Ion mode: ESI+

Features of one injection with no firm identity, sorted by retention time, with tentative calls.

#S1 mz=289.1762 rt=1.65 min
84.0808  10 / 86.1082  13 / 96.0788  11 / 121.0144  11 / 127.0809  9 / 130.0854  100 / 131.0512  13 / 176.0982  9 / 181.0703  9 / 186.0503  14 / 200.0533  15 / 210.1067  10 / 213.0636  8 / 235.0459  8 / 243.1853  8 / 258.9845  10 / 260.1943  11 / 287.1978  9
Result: Fragments with one fitting formula: 84.0808 C5H10N+. Formula: undetermined. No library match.

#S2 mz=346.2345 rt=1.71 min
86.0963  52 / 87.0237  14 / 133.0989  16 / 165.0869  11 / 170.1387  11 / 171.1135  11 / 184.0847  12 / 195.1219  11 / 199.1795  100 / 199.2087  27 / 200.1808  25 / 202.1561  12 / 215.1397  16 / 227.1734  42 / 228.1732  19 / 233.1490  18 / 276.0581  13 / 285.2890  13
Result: Fragments with one fitting formula: 86.0963 C5H12N+. Possible markers: 86.0963 (leucine or isoleucine immonium). Formula: undetermined. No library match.

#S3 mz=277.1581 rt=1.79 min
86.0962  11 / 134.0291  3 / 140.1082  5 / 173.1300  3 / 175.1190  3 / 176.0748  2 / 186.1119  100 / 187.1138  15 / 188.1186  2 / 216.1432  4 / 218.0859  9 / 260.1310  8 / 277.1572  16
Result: Ranked ion formulas (unconfirmed): C12H25N2O3S+ 0.67. If right, neutral C12H24N2O3S, [M+H]+. Under C12H25N2O3S+: fragments: 260.1310 C12H22NO3S+, 186.1119 C9H16NO3+, 86.0962 C5H12N+. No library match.
